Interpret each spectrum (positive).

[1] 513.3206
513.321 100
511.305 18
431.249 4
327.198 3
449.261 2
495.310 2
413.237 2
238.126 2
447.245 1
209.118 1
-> Ion formula probably C29H46NaO6+. A better scan would help confirm this. Retention time: 346 s.

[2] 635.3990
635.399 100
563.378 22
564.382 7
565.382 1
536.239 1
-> Likely formula C30H60O12 ([M+Na]+, ion C30H60NaO12+). Another ion of the same compound would help confirm this. Retention time: 348 s.

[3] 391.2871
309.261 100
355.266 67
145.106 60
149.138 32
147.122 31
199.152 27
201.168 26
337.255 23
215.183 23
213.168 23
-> The ion is C24H39O4+. A better scan would help confirm this. Much of the strong signal is not assigned to this ion. Retention time: 351 s.

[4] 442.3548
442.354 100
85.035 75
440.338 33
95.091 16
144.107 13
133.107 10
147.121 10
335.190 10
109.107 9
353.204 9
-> Ion formula probably C25H48NO5+. A better scan would help confirm this. Retention time: 353 s.

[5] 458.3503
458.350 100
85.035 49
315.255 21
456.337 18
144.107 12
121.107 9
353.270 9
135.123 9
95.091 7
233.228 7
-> Ion formula probably C25H48NO6+. Retention time: 354 s.

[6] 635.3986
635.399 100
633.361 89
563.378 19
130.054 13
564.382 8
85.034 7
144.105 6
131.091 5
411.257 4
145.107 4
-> The ion is C30H60NaO12+. Another ion of the same compound would help confirm this. Retention time: 357 s.

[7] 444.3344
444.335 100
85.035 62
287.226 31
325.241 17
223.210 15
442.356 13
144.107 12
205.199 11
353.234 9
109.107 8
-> Ion formula probably C24H46NO6+. Retention time: 359 s.

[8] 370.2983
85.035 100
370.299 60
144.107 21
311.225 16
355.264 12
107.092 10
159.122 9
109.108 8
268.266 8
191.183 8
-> The ion is C21H40NO4+. Much of the strong signal is not assigned to this ion. Retention time: 360 s.

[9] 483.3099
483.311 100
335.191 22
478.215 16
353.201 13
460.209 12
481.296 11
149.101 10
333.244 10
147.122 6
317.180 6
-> No confident match or formula. Retention time: 360 s.

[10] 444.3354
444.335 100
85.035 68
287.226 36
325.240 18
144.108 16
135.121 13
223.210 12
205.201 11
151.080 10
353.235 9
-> Ion formula probably C24H46NO6+. Retention time: 361 s.

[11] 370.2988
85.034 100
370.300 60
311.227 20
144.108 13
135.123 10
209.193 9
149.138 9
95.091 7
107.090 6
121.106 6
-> The ion is C21H40NO4+. Much of the strong signal is not assigned to this ion. Retention time: 361 s.

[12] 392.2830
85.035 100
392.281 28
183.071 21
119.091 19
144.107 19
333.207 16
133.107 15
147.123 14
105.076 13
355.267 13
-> Ion formula probably C23H38NO4+. A better scan would help confirm this. Much of the strong signal is not assigned to this ion. Retention time: 363 s.

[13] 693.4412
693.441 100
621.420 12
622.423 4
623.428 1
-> Likely formula C33H66O13 ([M+Na]+, ion C33H66NaO13+). Another ion of the same compound would help confirm this. Retention time: 363 s.

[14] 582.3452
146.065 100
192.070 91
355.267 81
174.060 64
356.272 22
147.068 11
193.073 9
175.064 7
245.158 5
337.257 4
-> The ion is C34H48NO7+. A better scan would help confirm this. Retention time: 375 s.

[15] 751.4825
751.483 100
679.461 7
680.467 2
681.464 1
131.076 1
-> Ion formula probably C36H72NaO14+. Another ion of the same compound would help confirm this. Retention time: 379 s.

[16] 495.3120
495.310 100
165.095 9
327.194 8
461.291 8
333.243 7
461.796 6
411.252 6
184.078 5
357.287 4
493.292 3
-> Unknown. Retention time: 381 s.

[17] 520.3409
184.077 100 C12H10NO+
517.354 18
449.259 17
518.355 10
431.247 9
467.270 7
185.081 6
125.004 5
450.268 4
413.242 3
-> Likely formula C26H50NO7P ([M+H]+, ion C26H51NO7P+). A better scan would help confirm this. Retention time: 382 s.

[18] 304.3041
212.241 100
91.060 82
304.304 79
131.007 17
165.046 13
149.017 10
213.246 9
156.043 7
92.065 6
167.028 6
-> The ion is C21H38N+. A better scan would help confirm this. Much of the strong signal is not assigned to this ion. Retention time: 388 s.

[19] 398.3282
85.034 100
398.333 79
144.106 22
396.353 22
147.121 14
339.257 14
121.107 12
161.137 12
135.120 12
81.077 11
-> The ion is C23H44NO4+. Much of the strong signal is not assigned to this ion. Retention time: 390 s.

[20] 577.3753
383.334 100 C27H43O+
141.024 49
384.338 32
257.193 30 C18H25O+
401.345 28 C27H45O2+
109.070 20
271.209 18 C19H27O+
365.323 18 C27H41+
97.071 15
402.347 12
-> Likely formula C33H52O8 ([M+H]+, ion C33H53O8+). Likely class: Steroids and steroid derivatives. Retention time: 393 s.

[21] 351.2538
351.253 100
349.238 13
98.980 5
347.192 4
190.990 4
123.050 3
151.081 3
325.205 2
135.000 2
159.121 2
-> The ion is C19H36NaO4+. Another ion of the same compound would help confirm this. Retention time: 395 s.

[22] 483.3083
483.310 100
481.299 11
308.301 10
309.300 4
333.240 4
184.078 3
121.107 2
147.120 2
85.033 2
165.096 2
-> Ion formula probably C28H44NaO5+. Another ion of the same compound would help confirm this. Retention time: 397 s.

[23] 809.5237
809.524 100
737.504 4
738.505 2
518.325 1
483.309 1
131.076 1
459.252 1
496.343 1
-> Ion formula probably C39H78NaO15+. Another ion of the same compound would help confirm this. Retention time: 399 s.

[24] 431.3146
145.065 100 C10H9O+
106.055 62
280.266 48 C18H34NO+
251.242 25
163.075 20 C10H11O2+
326.271 16 C19H36NO3+
411.326 15
281.269 14
116.040 14
298.279 13
-> Likely formula C22H42N2O6 ([M+H]+, ion C22H43N2O6+). Likely class: Carboxylic acids and derivatives. A better scan would help confirm this. Retention time: 399 s.
Chance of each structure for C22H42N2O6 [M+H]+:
N-3-hydroxy-13-methyl-hexadecanoyl glycyl-serine, CC(C)CCCCCCCCCCCC(O)CC(=O)NCC(=O)NC(CO)C(=O)O (0.24)
CCCC(C)CCCCCCCCCC(O)CC(=O)NCC(=O)NC(CO)C(=O)O (0.03)
something else (0.73)

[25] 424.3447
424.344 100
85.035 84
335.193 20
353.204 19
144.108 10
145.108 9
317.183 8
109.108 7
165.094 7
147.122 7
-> Ion formula probably C25H46NO4+. Much of the strong signal is not assigned to this ion. Retention time: 403 s.

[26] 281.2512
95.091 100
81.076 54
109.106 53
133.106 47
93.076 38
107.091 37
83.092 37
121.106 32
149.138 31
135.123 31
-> The ion is C18H33O2+. Much of the strong signal is not assigned to this ion. Retention time: 406 s.

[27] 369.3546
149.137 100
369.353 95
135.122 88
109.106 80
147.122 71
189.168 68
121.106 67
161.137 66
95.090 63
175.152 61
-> Ion formula probably C27H45+. A better scan would help confirm this. Much of the strong signal is not assigned to this ion. Retention time: 407 s.

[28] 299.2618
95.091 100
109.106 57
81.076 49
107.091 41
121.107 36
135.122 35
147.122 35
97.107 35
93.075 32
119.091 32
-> The ion is C18H35O3+. Another ion of the same compound would help confirm this. Much of the strong signal is not assigned to this ion. Retention time: 408 s.

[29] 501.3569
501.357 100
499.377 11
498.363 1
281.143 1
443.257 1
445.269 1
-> Ion formula probably C29H50NaO5+. Another ion of the same compound would help confirm this. Retention time: 411 s.

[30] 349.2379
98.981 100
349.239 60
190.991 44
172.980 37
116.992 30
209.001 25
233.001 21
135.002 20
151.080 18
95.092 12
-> Ion formula probably C21H33O4+. A better scan would help confirm this. Much of the strong signal is not assigned to this ion. Retention time: 414 s.

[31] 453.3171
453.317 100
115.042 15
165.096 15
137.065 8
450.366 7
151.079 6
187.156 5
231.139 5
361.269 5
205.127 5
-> The ion is C24H46NaO6+. A better scan would help confirm this. Retention time: 416 s.

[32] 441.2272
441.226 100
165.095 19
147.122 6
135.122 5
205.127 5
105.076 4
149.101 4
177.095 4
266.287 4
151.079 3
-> The ion is C24H34NaO6+. A better scan would help confirm this. Retention time: 417 s.

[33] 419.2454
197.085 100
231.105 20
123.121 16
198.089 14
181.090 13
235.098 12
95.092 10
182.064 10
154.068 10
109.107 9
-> Ion formula probably C24H35O6+. A better scan would help confirm this. Much of the strong signal is not assigned to this ion. Retention time: 418 s.

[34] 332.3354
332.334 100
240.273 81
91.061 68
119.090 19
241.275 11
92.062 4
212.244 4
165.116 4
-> The ion is C23H42N+. A better scan would help confirm this. Much of the strong signal is not assigned to this ion. Retention time: 421 s.

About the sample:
Source: Mus musculus
MS platform: impact
Sample metadata: method: LC-MS C18 positive ESI, maXis Impact; extract: 50% methanol; treatment: uninfected control; infection phase: pre; material: feces; health: healthy; latitude and longitude as deposited: 32.84 N, 117.26 W; time: day 0 post-infection
